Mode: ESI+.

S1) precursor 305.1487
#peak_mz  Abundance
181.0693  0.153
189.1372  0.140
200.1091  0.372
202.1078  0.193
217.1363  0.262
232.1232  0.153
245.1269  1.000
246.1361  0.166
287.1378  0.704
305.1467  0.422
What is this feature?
Best ion formula, uncertain: C16H21N2O4+. This scan alone may not settle the call. Retention 203 s.

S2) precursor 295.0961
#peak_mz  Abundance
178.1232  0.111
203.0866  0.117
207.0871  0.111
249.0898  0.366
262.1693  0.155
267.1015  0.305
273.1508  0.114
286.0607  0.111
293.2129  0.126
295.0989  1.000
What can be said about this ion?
Losses from the precursor: CO to 267.1015, CH2O2 to 249.0898. Retention 203 s.

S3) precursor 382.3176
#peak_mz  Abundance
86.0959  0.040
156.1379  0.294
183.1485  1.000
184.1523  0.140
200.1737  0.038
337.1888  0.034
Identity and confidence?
Low-mass fragments fit 156.1379 C9H18NO+. Retention 207 s.

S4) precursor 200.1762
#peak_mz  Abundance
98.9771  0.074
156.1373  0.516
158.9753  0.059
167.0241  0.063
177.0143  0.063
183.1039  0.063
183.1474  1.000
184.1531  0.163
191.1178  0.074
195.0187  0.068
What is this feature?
Best ion formula, uncertain: C10H22N3O+. This spectrum alone may not be enough to confirm it. Retention 209 s.

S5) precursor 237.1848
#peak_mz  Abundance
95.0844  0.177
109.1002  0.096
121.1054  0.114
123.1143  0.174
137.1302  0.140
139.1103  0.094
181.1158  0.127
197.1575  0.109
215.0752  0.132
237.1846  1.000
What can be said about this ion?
Composition C15H25O2+; not identified further. Retention 210 s.

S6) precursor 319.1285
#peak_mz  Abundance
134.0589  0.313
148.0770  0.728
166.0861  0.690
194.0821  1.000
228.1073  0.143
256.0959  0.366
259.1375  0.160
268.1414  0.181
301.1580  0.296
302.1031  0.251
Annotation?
Low-mass fragments fit 166.0861 C9H12NO2+. Retention 211 s.

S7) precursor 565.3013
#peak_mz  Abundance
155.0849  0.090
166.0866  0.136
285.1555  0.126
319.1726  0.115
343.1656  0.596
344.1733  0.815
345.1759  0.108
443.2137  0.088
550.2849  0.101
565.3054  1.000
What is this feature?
Low-mass fragments fit 155.0849 C12H11+. Retention 212 s.

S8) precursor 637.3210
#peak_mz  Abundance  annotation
148.0757  0.195  C9H10NO+
166.0854  0.465  C9H12NO2+
194.0804  0.283  C10H12NO3+
273.1606  0.156
291.1682  0.102
301.1543  0.348  C17H21N2O3+
319.1647  1.000  C17H23N2O4+
320.1688  0.190
635.3052  0.113
637.3228  0.166  C34H45N4O8+ (precursor)
Best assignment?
Best ion formula, uncertain: C34H45N4O8+. Estimated probability 0.51. Retention 213 s.

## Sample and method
Species: Mus musculus
Mass spectrometer: Bruker impact HD (Q-TOF)
Time: embryonic day 15.5
Title: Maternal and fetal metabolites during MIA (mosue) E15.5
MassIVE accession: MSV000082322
